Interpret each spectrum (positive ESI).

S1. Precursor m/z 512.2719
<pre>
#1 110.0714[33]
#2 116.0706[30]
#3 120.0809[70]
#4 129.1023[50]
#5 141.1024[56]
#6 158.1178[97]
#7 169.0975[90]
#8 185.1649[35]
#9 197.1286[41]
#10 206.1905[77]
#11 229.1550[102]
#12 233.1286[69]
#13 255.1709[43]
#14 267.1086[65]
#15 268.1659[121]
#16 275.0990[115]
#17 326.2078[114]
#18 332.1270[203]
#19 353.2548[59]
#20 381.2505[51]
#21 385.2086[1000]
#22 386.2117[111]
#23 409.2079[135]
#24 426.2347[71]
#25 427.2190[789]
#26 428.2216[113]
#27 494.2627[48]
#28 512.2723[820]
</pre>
Ranked ion formulas (unconfirmed): C23H38N5O8+ (91% of fragment height). Top candidate: [M+H]+ of C23H37N5O8. If C23H38N5O8+: peaks explained: 494.2627 C23H36N5O7+, 427.2190 C19H31N4O7+, 426.2347 C19H32N5O6+, 409.2079 C19H29N4O6+, 385.2086 C17H29N4O6+, 381.2505 C19H33N4O4+, 326.2078 C16H28N3O4+, 275.0990 C9H15N4O6+, 268.1659 C13H22N3O3+, 255.1709 C13H23N2O3+, 233.1286 C13H17N2O2+, 229.1550 C11H21N2O3+, 206.1905 C14H24N+, 197.1286 C10H17N2O2+, 169.0975 C8H13N2O2+, 158.1178 C8H16NO2+, 141.1024 C7H13N2O+, 129.1023 C6H13N2O+, 120.0809 C8H10N+. Retention time: 184 s.

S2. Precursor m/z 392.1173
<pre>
#1 120.0809[31]
#2 149.0235[43] (C8H5O3+)
#3 183.1494[33]
#4 206.1906[1000] (C14H24N+)
#5 207.1939[81]
#6 228.1726[885]
#7 229.1761[80]
#8 288.1629[109] (C14H26NO3S+)
#9 310.1450[94] (C14H25NNaO3S+)
#10 310.2382[43]
#11 346.1541[22]
</pre>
Best ion formula, uncertain: C14H27NNaO6S2+. Retention time: 185 s.

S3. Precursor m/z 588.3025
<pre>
#1 120.0809[233] (C8H10N+)
#2 166.0865[837] (C9H12NO2+)
#3 169.1337[711] (C9H17N2O+)
#4 181.0972[77] (C9H13N2O2+)
#5 183.1495[102] (C10H19N2O+)
#6 197.1286[871] (C10H17N2O2+)
#7 198.1321[57]
#8 199.1080[129] (C9H15N2O3+)
#9 206.1907[65] (C14H24N+)
#10 209.0923[248] (C10H13N2O3+)
#11 211.1443[103] (C11H19N2O2+)
#12 217.1339[151] (C13H17N2O+)
#13 227.1029[484] (C10H15N2O4+)
#14 229.1186[109] (C10H17N2O4+)
#15 245.1286[98] (C14H17N2O2+)
#16 247.1292[49] (C10H19N2O5+)
#17 263.1393[783] (C14H19N2O3+)
#18 264.1431[56]
#19 288.1631[52]
#20 325.1552[55] (C19H21N2O3+)
#21 326.1714[1000] (C15H24N3O5+)
#22 327.1747[108]
#23 343.1983[70] (C15H27N4O5+)
#24 344.1820[577] (C15H26N3O6+)
#25 345.1854[58]
#26 374.1712[112] (C19H24N3O5+)
#27 392.1816[75] (C19H26N3O6+)
#28 588.3036[84] (C29H42N5O8+ precursor)
</pre>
Likely CC(C)C(NC(=O)C1CCCN1)C(=O)NC(CCC(=O)O)C(=O)N1CCCC1C(=O)NC(Cc1ccccc1)C(=O)O or a close isomer (C29H41N5O8, [M+H]+). Likely class: Polypeptides. Retention time: 185 s.
Candidates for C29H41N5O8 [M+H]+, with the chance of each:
- CC(C)C(NC(=O)C1CCCN1)C(=O)NC(CCC(=O)O)C(=O)N1CCCC1C(=O)NC(Cc1ccccc1)C(=O)O, p=77%
- not listed, p=23%

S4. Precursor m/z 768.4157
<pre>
#1 102.0548[22]
#2 120.0807[23]
#3 136.0758[26]
#4 143.0816[30]
#5 143.1181[28]
#6 169.0973[76] (C8H13N2O2+)
#7 171.0765[53] (C7H11N2O3+)
#8 183.1499[24]
#9 211.1441[35]
#10 215.1396[25]
#11 226.1183[21]
#12 243.1344[184] (C11H19N2O4+)
#13 245.0782[68] (C10H9N6O2+)
#14 245.1135[1000] (C10H17N2O5+)
#15 246.1167[52]
#16 282.1821[53] (C14H24N3O3+)
#17 284.1611[21]
#18 316.1502[35]
#19 356.2183[40]
#20 411.2242[82]
#21 413.2036[208]
#22 414.2038[24]
#23 453.2708[23]
#24 524.3079[22]
#25 526.2872[23]
#26 724.4337[22]
</pre>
Best ion formula, uncertain: C35H58N7O12+. Retention time: 173 s.

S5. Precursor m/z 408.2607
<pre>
#1 110.0714[265] (C5H8N3+)
#2 112.1123[47] (C7H14N+)
#3 116.0707[141] (C5H10NO2+)
#4 120.0809[278] (C8H10N+)
#5 121.0285[68] (C7H5O2+)
#6 129.1023[335] (C6H13N2O+)
#7 130.0500[50] (C5H8NO3+)
#8 130.0864[111] (C6H12NO2+)
#9 132.1021[84] (C6H14NO2+)
#10 136.0758[109] (C8H10NO+)
#11 136.0869[62] (C7H10N3+)
#12 147.1131[181] (C6H15N2O2+)
#13 156.0768[69] (C6H10N3O2+)
#14 164.0821[60] (C8H10N3O+)
#15 166.0867[111] (C9H12NO2+)
#16 197.1293[45] (C10H17N2O2+)
#17 215.1394[106] (C10H19N2O3+)
#18 234.1239[1000] (C12H16N3O2+)
#19 235.1274[84]
#20 249.1714[910] (C13H21N4O+)
#21 250.1746[70]
#22 263.1391[66] (C14H19N2O3+)
#23 269.1613[49] (C12H21N4O3+)
#24 277.1663[442] (C14H21N4O2+)
#25 295.1768[325] (C14H23N4O3+)
#26 347.2083[46] (C18H27N4O3+)
#27 361.1770[53]
#28 408.2617[169] (C20H34N5O4+ precursor)
</pre>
Ion C20H34N5O4+, likely [M+H]+ of C20H33N5O4; structure open. Retention time: 172 s.

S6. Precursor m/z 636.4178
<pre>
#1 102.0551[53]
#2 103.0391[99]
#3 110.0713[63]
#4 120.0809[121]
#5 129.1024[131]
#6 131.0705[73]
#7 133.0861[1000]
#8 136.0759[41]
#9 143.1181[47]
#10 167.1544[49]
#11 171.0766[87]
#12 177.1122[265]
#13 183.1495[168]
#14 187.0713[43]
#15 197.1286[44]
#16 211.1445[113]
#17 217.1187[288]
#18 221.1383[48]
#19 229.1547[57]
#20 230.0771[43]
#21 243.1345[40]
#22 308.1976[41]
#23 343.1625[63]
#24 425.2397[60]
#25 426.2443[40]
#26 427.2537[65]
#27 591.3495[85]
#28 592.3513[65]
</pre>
Small ions: 171.0766 C7H11N2O3+, 133.0861 C6H13O3+, 131.0705 C6H11O3+, 129.1024 C6H13N2O+, 120.0809 C8H10N+, 110.0713 C5H8N3+, 103.0391 C4H7O3+, 102.0551 C4H8NO2+. Possible markers: 133.0861 (polyethylene glycol unit). Retention time: 179 s.

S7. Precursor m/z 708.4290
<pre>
#1 116.0707[72] (C5H10NO2+)
#2 120.0808[43] (C8H10N+)
#3 169.1337[162] (C9H17N2O+)
#4 171.1130[46] (C8H15N2O2+)
#5 197.1286[304] (C10H17N2O2+)
#6 199.1078[65] (C9H15N2O3+)
#7 199.1444[67] (C10H19N2O2+)
#8 201.1233[45] (C9H17N2O3+)
#9 213.1236[1000] (C10H17N2O3+)
#10 214.1273[51]
#11 280.1655[107] (C14H22N3O3+)
#12 296.1973[326] (C15H26N3O3+)
#13 298.1764[334] (C14H24N3O4+)
#14 300.1926[47]
#15 312.1918[77] (C15H26N3O4+)
#16 352.2233[44] (C18H30N3O4+)
#17 367.2711[69] (C19H35N4O3+)
#18 369.2502[169]
#19 379.2344[168]
#20 395.2655[193]
#21 397.2451[967]
#22 398.2487[112]
#23 451.2906[48]
#24 468.3187[245]
#25 478.3028[416]
#26 479.3064[66]
#27 496.3136[585] (C24H42N5O6+)
#28 497.3171[130]
</pre>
Likely CC(C)C(NC(=O)C(NC(=O)C1CCCN1C(=O)C(N)C(C)O)C(C)C)C(=O)NC(C(=O)N1CCCC1C(=O)N1CCCC1C(=O)O)C(C)C or a close isomer (C34H57N7O9, [M+H]+). Retention time: 170 s.
Candidates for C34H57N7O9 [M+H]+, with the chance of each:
- CC(C)C(NC(=O)C(NC(=O)C1CCCN1C(=O)C(N)C(C)O)C(C)C)C(=O)NC(C(=O)N1CCCC1C(=O)N1CCCC1C(=O)O)C(C)C, p=80%
- not listed, p=20%

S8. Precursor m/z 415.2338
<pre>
#1 102.0551[26]
#2 116.0707[49] (C5H10NO2+)
#3 120.0810[44] (C8H10N+)
#4 129.1024[57] (C6H13N2O+)
#5 132.1021[26]
#6 136.0757[39]
#7 151.1231[37]
#8 156.0776[21]
#9 159.0920[24]
#10 183.1494[915] (C10H19N2O+)
#11 184.1529[48]
#12 188.0708[148] (C11H10NO2+)
#13 205.0974[135] (C11H13N2O2+)
#14 206.1905[43] (C14H24N+)
#15 211.1444[389] (C11H19N2O2+)
#16 212.1476[32]
#17 221.1288[24]
#18 229.1551[21]
#19 257.1036[63] (C13H13N4O2+)
#20 288.1632[296] (C20H20N2+•)
#21 289.1658[30]
#22 302.1503[1000] (C16H20N3O3+)
#23 303.1347[59] (C16H19N2O4+)
#24 303.1532[96]
#25 318.1817[57] (C17H24N3O3+)
#26 370.1358[230]
#27 371.1386[35]
#28 415.2349[114] (C22H31N4O4+ precursor)
</pre>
Tentatively CCC(C)C(N)C(=O)N1CCCC1C(=O)NC(Cc1c[nH]c2ccccc12)C(=O)O or a related isomer (C22H30N4O4, [M+H]+). Likely class: Carboxylic acids and derivatives. Retention time: 187 s.
Candidates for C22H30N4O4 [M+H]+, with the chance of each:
- CC(C)CC(N)C(=O)N1CCCC1C(=O)NC(Cc1c[nH]c2ccccc12)C(=O)O, p=11%
- CCC(C)C(N)C(=O)N1CCCC1C(=O)NC(Cc1c[nH]c2ccccc12)C(=O)O, p=6%
- not listed, p=83%

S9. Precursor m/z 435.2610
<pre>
#1 120.0810[52] (C8H10N+)
#2 128.0708[145] (C6H10NO2+)
#3 128.1073[30]
#4 129.1023[23]
#5 166.0864[32]
#6 167.1546[662] (C10H19N2+)
#7 168.1581[41]
#8 193.0721[23]
#9 195.1495[523] (C11H19N2O+)
#10 196.1532[41]
#11 213.1237[30]
#12 223.1445[797] (C12H19N2O2+)
#13 224.1481[74]
#14 225.1237[1000] (C11H17N2O3+)
#15 226.1273[90]
#16 227.1757[47] (C12H23N2O2+)
#17 261.1350[275] (C13H17N4O2+)
#18 349.0865[97]
#19 367.0971[304]
#20 395.0921[42]
#21 435.2610[34] (C22H35N4O5+ precursor)
</pre>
Ion C22H35N4O5+, likely [M+H]+ of C22H34N4O5; structure open. Retention time: 180 s.

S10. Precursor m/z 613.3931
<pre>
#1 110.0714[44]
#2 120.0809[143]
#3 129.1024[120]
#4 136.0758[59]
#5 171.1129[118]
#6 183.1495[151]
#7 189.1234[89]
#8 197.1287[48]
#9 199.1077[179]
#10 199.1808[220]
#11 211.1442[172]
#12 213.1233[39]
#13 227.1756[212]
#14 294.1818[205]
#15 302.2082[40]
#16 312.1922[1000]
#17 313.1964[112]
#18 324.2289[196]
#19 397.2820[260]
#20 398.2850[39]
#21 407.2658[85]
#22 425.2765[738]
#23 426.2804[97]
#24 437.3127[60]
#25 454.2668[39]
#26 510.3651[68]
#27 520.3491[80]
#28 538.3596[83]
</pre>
Ranked ion formulas (unconfirmed): C29H53N6O8+ (100% of fragment height). Small ions: 171.1129 C8H15N2O2+, 136.0758 C8H10NO+, 129.1024 C6H13N2O+, 120.0809 C8H10N+. Retention time: 181 s.

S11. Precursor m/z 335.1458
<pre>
#1 101.0599[45] (C5H9O2+)
#2 115.0755[55] (C6H11O2+)
#3 120.0809[77] (C8H10N+)
#4 123.0805[67] (C8H11O+)
#5 129.1023[32]
#6 130.0864[40] (C6H12NO2+)
#7 142.0864[97] (C7H12NO2+)
#8 143.1179[39]
#9 147.1134[46] (C6H15N2O2+)
#10 157.0762[35]
#11 161.0455[82] (C7H13S2+)
#12 166.0865[46] (C9H12NO2+)
#13 175.0868[36]
#14 189.0404[1000] (C8H13OS2+)
#15 190.0444[49]
#16 194.1905[257] (C13H24N+)
#17 208.2062[134]
#18 238.0934[85] (C9H20NO2S2+)
#19 238.1803[42] (C14H24NO2+)
#20 245.1282[31]
#21 272.1140[605] (C13H22NOS2+)
#22 273.1178[58]
#23 289.1406[40]
#24 291.2799[52]
#25 295.1154[32]
#26 316.1661[127]
#27 317.1699[37]
#28 335.1460[883] (C14H27N2O3S2+ precursor)
</pre>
Tentatively Lipoyllysine, NC(CCCCNC(=O)CCCCC1CCSS1)C(=O)O (C14H26N2O3S2, [M+H]+). Retention time: 180 s.
Candidates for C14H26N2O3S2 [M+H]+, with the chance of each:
- Lipoyllysine, NC(CCCCNC(=O)CCCCC1CCSS1)C(=O)O, p=70%
- not listed, p=30%

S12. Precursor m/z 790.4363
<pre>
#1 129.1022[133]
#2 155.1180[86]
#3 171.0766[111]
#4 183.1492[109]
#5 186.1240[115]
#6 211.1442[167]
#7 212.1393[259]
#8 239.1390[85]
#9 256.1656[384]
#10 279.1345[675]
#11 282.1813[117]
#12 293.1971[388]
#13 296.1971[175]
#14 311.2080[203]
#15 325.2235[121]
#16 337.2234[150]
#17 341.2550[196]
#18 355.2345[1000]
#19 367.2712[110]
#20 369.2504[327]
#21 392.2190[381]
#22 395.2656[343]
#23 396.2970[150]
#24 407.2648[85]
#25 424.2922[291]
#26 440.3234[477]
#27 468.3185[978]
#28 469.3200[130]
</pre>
Small ions: 171.0766 C7H11N2O3+, 155.1180 C8H15N2O+, 129.1022 C6H13N2O+. Retention time: 178 s.

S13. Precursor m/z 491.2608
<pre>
#1 116.0707[63] (C5H10NO2+)
#2 120.0809[190] (C8H10N+)
#3 158.0925[137] (C6H12N3O2+)
#4 166.0864[62] (C9H12NO2+)
#5 169.1337[183] (C9H17N2O+)
#6 175.1192[455] (C6H15N4O2+)
#7 183.1496[80] (C10H19N2O+)
#8 189.1023[66] (C11H13N2O+)
#9 197.1286[114] (C10H17N2O2+)
#10 211.1442[81] (C11H19N2O2+)
#11 213.0872[51] (C9H13N2O4+)
#12 217.1706[55] (C14H21N2+)
#13 229.1550[139] (C11H21N2O3+)
#14 245.1652[227] (C15H21N2O+)
#15 263.1393[90] (C14H19N2O3+)
#16 273.1599[74] (C16H21N2O2+)
#17 317.1610[118] (C16H21N4O3+)
#18 344.1207[171]
#19 345.1241[91]
#20 362.1312[340]
#21 363.1346[157]
#22 376.1691[86]
#23 400.2338[50] (C21H30N5O3+)
#24 426.0931[138]
#25 427.0963[79]
#26 447.2719[1000] (C22H35N6O4+)
#27 448.2751[134]
#28 491.2621[140] (C23H35N6O6+ precursor)
</pre>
Ion C23H35N6O6+, likely [M+H]+ of C23H34N6O6; structure open. Retention time: 186 s.

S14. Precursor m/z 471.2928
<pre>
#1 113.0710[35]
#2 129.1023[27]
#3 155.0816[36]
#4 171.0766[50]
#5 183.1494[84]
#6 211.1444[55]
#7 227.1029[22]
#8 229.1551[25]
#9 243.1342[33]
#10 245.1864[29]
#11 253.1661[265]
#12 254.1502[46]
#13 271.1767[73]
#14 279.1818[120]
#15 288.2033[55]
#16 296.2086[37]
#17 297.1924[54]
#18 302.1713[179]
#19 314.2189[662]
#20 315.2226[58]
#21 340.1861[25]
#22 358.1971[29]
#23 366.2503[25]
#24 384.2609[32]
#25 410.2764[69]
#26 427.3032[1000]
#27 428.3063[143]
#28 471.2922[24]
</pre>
Precursor loses CO2 to 427.3032. Retention time: 170 s.

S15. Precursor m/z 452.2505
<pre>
#1 110.0713[113] (C5H8N3+)
#2 112.1121[36]
#3 136.0870[60] (C7H10N3+)
#4 164.0820[43] (C8H10N3O+)
#5 234.1239[1000] (C12H16N3O2+)
#6 235.1276[62]
#7 249.1712[911] (C13H21N4O+)
#8 250.1748[66]
#9 269.1611[64] (C12H21N4O3+)
#10 277.1661[388] (C14H21N4O2+)
#11 278.1696[35]
#12 295.1767[361] (C14H23N4O3+)
#13 296.1802[32]
#14 347.2081[71] (C18H27N4O3+)
#15 390.2502[21]
#16 408.2609[132] (C20H34N5O4+)
</pre>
Best ion formula, uncertain: C21H34N5O6+. Retention time: 172 s.

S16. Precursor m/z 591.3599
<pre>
#1 103.0391[1000] (C4H7O3+)
#2 103.0755[54] (C5H11O2+)
#3 110.0714[23]
#4 120.0809[23]
#5 121.0859[24]
#6 129.1024[35]
#7 131.0704[77] (C6H11O3+)
#8 133.0861[298] (C6H13O3+)
#9 136.0758[24]
#10 147.0654[153] (C6H11O4+)
#11 147.1018[36]
#12 163.0966[36]
#13 175.0968[33]
#14 177.1123[59] (C8H17O4+)
#15 191.0917[62] (C8H15O5+)
#16 197.1284[26]
#17 207.1230[77] (C9H19O5+)
#18 235.1180[58] (C10H19O6+)
#19 462.1639[35]
</pre>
Tentatively HO-PEG13-OH, OCCOCCOCCOCCOCCOCCOCCOCCOCCOCCOCCOCCOCCO or a related isomer (C26H54O14, [M+H]+). Retention time: 179 s.
Candidates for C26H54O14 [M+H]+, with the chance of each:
- HO-PEG13-OH, OCCOCCOCCOCCOCCOCCOCCOCCOCCOCCOCCOCCOCCO, p=18%
- not listed, p=82%

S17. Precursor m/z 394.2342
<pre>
#1 120.0809[59] (C8H10N+)
#2 134.0965[1000] (C9H12N+)
#3 135.0997[53]
#4 190.1227[22]
#5 233.1499[34]
#6 235.1080[205] (C12H15N2O3+)
#7 235.1443[118] (C13H19N2O2+)
#8 263.1393[72] (C14H19N2O3+)
#9 394.2339[29] (C20H32N3O5+ precursor)
</pre>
Ion C20H32N3O5+, likely [M+H]+ of C20H31N3O5; structure open. Retention time: 187 s.

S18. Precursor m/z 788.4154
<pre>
#1 199.1807[151] (C11H23N2O+)
#2 201.1235[179] (C9H17N2O3+)
#3 227.1755[264] (C12H23N2O2+)
#4 229.1185[202] (C10H17N2O4+)
#5 259.1038[188] (C9H15N4O5+)
#6 342.2029[209]
#7 343.1621[174]
#8 355.1617[191]
#9 356.1205[553]
#10 357.1039[138]
#11 374.1311[866]
#12 383.1568[201]
#13 424.1831[357]
#14 441.2099[212]
#15 442.1935[1000]
#16 452.1781[592]
#17 459.2205[354]
#18 469.2048[673]
#19 470.1876[601]
#20 487.2153[719]
#21 537.2672[232]
#22 555.2778[654]
#23 565.2620[526]
#24 572.3051[230]
#25 582.2885[515]
#26 583.2721[502] (C25H39N6O10+)
#27 600.2996[548] (C25H42N7O10+)
#28 713.3826[151] (C31H53N8O11+)
</pre>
Ion C33H58N9O13+, likely [M+H]+ of C33H57N9O13; structure open. Retention time: 185 s.

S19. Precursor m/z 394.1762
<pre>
#1 120.0810[67] (C8H10N+)
#2 129.1024[43] (C6H13N2O+)
#3 132.1021[24]
#4 136.0759[572] (C8H10NO+)
#5 137.0791[25]
#6 158.0967[439] (C11H12N+)
#7 159.1000[27]
#8 166.0866[30]
#9 168.0811[35]
#10 170.0966[54] (C12H12N+)
#11 182.0813[39]
#12 184.0759[41] (C12H10NO+)
#13 185.1075[86] (C12H13N2+)
#14 185.1650[118]
#15 196.0758[36]
#16 200.1396[36]
#17 201.1236[24]
#18 213.1601[30]
#19 231.1707[64]
#20 235.1086[29]
#21 235.1445[1000] (C13H19N2O2+)
#22 236.1481[62]
#23 237.0873[27]
#24 263.1394[161] (C14H19N2O3+)
#25 313.1037[129]
#26 331.1142[49]
#27 377.1502[44] (C22H21N2O4+)
#28 394.1752[48] (C22H24N3O4+ precursor)
</pre>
Ion C22H24N3O4+, likely [M+H]+ of C22H23N3O4; structure open. Retention time: 170 s.
Candidates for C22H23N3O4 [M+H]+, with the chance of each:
- CC1NC(C(=O)NC(Cc2ccc(O)cc2)C(=O)O)Cc2c1[nH]c1ccccc21 (in silico), p=10%
- not listed, p=90%

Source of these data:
Species: Pseudomonas sp. GM16
MS platform: Q Exactive
Material: culture supernatant
Extract: methanol-water (1:1)
Medium: R2A
Method: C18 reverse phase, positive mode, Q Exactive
Strain: Pseudomonas sp. GM16
Title: Populus trees 153 microbial isolates
Repository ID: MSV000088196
